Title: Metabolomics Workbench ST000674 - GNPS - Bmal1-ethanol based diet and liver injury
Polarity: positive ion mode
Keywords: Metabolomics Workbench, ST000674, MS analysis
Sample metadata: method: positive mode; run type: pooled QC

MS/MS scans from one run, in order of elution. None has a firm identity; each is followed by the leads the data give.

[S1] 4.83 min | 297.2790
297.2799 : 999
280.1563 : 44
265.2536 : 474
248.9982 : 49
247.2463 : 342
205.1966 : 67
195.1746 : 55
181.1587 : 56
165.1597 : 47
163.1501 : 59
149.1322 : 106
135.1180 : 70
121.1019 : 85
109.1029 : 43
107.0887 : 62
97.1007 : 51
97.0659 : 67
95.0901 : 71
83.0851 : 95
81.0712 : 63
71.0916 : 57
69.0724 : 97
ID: Ion C19H37O2+, likely [M+H]+ of C19H36O2; structure open. Class: Fatty Acyls. Estimated probability 0.74.
Peak formulas, by exact mass: 297.2799 C19H37O2+ (precursor); 265.2536 C18H33O+ (CH4O lost); 195.1746 C13H23O+; 181.1587 C12H21O+; 149.1322 C11H17+; 135.1180 C10H15+; 121.1019 C9H13+; 97.1007 C7H13+; 97.0659 C6H9O+; 83.0851 C6H11+

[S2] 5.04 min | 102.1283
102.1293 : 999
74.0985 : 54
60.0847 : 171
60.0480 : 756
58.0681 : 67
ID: Ion formula probably C6H16N+.

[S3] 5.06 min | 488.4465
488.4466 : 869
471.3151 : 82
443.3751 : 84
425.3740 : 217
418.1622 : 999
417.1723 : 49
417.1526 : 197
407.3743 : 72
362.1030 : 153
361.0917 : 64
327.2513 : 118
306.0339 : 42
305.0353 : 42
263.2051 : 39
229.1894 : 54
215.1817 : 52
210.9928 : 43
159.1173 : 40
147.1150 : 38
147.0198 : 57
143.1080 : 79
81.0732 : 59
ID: Ion formula probably C32H58NO2+.

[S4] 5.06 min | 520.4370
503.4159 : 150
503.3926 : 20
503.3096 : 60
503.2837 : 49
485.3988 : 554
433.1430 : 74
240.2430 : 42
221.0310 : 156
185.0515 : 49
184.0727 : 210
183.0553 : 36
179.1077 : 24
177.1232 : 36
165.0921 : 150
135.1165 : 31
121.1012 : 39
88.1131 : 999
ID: Losses from the precursor: H2O + NH3 to 485.3988. Ranked ion formulas (unconfirmed): C32H58NO4+ (score 0.61, explains 52%). If C32H58NO4+: main product ions: 485.3988 C32H53O3+, 165.0921 C10H13O2+. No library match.

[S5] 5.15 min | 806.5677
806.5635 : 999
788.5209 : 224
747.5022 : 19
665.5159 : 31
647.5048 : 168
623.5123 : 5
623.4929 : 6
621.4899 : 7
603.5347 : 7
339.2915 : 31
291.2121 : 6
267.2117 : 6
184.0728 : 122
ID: Ion formula probably C46H81NO8P+. Estimated probability 0.62.
Peak formulas, by exact mass: 806.5635 C46H81NO8P+ (precursor); 339.2915 C21H39O3+; 184.0728 C5H15NO4P+

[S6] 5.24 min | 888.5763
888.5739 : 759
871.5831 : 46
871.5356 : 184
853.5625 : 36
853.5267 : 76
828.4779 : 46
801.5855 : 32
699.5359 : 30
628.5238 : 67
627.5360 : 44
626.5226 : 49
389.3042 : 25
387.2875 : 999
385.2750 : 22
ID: Ion C50H83NO10P+, likely [M+NH4]+ of C50H79O10P; structure open. Class: Glycerophospholipids. Estimated probability 0.84.
Peak formulas, by exact mass: 888.5739 C50H83NO10P+ (precursor); 627.5360 C41H71O4+; 387.2875 C25H39O3+

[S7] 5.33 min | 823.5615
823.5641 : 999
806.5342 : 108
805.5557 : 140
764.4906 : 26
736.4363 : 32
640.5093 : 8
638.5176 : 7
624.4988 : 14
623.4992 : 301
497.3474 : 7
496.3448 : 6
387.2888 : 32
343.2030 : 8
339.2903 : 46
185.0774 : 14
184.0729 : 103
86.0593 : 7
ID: A weak lead: PC 38:6;O, C46H80NO9P, [M+H]+. The selected precursor is its M+1 isotope peak. Estimated probability 0.60.

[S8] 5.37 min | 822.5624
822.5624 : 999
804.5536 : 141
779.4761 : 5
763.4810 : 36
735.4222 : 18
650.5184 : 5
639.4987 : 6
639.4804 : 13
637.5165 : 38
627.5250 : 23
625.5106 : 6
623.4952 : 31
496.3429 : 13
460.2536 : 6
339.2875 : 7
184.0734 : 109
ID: Likely the lipid PC 38:6;O (C46H80NO9P, [M+H]+). Estimated probability 0.78.
Peak formulas, by exact mass: 822.5624 C46H81NO9P+ (precursor); 804.5536 C46H79NO8P+ (H2O lost); 339.2875 C21H39O3+; 184.0734 C5H15NO4P+

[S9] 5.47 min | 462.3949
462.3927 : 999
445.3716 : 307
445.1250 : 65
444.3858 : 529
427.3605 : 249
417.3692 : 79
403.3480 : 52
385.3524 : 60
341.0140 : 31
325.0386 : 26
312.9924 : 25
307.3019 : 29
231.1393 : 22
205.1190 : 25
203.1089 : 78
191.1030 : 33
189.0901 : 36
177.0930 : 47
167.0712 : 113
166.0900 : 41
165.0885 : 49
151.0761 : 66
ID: Losses from the precursor: NH3 to 445.3716, H2O to 444.3858, H2O + NH3 to 427.3605. Ranked ion formulas (unconfirmed): C26H56NO3S+ (score 0.18, explains 64%). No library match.

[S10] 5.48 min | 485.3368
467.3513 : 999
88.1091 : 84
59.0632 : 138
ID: Ion formula probably C29H50KO3+. This ion alone may not settle the call.

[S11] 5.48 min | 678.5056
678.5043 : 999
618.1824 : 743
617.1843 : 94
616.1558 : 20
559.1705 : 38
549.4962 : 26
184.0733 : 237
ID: Composition C36H73NO8P+; not identified further.

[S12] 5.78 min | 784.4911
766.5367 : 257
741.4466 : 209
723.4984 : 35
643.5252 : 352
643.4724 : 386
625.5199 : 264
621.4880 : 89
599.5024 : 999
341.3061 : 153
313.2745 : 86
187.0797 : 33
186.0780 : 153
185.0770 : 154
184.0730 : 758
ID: Ion formula probably C43H72NNaO8P+. This ion alone may not settle the call. Estimated probability 0.68.
Peak formulas, by exact mass: 741.4466 C41H67NaO8P+ (C2H5N lost); 341.3061 C21H41O3+; 313.2745 C19H37O3+

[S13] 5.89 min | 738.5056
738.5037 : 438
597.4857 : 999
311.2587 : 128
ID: Composition C41H73NO8P+; not identified further.

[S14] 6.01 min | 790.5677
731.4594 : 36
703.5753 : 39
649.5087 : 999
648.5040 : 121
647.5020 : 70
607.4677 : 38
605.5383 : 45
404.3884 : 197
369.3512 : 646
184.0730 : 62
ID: Ion formula probably C46H81NO7P+. Class: Glycerophospholipids. Estimated probability 0.82.
Peak formulas, by exact mass: 404.3884 C27H50NO+; 369.3512 C27H45+; 184.0730 C5H15NO4P+

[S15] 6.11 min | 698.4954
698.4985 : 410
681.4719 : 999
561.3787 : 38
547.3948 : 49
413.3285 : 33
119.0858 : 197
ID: Ion formula probably C42H68NO7+. Estimated probability 0.58.
Ranked candidates for C42H64O7 [M+NH4]+: CCCCCCCCCCCCCCCCCC(=O)OCC(O)C1OC(c2ccc(C)c(C)c2)OC2COC(c3ccc(C)c(C)c3)OC21 (0.14); other (0.86)
Peak formulas, by exact mass: 698.4985 C42H68NO7+ (precursor); 681.4719 C42H65O7+ (NH3 lost); 119.0858 C9H11+

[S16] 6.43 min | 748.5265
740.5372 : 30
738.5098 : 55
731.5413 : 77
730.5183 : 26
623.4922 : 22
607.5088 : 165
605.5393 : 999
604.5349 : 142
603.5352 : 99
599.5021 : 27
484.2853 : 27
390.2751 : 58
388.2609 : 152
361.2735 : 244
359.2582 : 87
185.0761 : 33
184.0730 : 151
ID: Composition C43H75NO7P+; not identified further.

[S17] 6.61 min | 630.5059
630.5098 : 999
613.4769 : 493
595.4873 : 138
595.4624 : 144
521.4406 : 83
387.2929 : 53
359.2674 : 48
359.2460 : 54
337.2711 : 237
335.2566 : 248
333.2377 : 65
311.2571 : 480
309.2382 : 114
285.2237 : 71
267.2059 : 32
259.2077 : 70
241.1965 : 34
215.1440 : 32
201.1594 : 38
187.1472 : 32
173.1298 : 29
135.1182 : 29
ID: Composition C39H68NO5+; not identified further. This scan alone may not settle the call.

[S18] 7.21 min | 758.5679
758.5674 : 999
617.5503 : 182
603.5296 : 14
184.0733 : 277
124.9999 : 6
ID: Ion formula probably C42H81NO8P+. The call may need more than this one scan. Estimated probability 0.61.
Peak formulas, by exact mass: 758.5674 C42H81NO8P+ (precursor); 617.5503 C40H73O4+; 184.0733 C5H15NO4P+

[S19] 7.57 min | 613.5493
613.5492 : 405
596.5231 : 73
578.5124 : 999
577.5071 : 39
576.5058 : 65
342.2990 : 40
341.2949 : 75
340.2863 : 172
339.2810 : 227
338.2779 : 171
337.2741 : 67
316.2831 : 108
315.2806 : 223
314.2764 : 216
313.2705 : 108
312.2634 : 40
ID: Ion formula probably C36H73N2O5+. Estimated probability 0.59.
Peak formulas, by exact mass: 613.5492 C36H73N2O5+ (precursor); 596.5231 C36H70NO5+ (NH3 lost); 578.5124 C36H68NO4+ (H2O + NH3 lost); 340.2863 C20H38NO3+; 337.2741 C21H37O3+; 315.2806 C21H35N2+

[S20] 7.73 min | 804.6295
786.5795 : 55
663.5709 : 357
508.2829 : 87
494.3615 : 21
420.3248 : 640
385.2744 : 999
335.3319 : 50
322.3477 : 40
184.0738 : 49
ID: Ion formula probably C46H88NNaO6P+. This ion alone may not settle the call. Estimated probability 0.70.
Peak formulas, by exact mass: 508.2829 C25H44NNaO6P+; 385.2744 C25H37O3+; 335.3319 C23H43O+

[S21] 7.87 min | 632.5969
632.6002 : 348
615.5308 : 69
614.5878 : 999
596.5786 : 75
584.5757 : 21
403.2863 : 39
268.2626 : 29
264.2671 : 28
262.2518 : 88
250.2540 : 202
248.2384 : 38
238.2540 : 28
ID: Ion C41H78NO3+, likely [M+H]+ of C41H77NO3; structure open. Class: Sphingolipids. Estimated probability 0.98.
Peak formulas, by exact mass: 632.6002 C41H78NO3+ (precursor); 614.5878 C41H76NO2+ (H2O lost); 596.5786 C41H74NO+ (2 H2O lost); 262.2518 C18H32N+; 250.2540 C17H32N+

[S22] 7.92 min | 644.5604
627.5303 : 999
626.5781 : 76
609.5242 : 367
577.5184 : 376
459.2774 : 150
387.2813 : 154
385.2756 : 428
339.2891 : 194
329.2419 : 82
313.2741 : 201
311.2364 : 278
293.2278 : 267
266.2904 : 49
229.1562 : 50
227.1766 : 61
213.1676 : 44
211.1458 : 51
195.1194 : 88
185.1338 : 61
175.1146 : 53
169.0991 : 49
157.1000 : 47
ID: Ion formula probably C41H74NO4+. This ion alone may not settle the call.
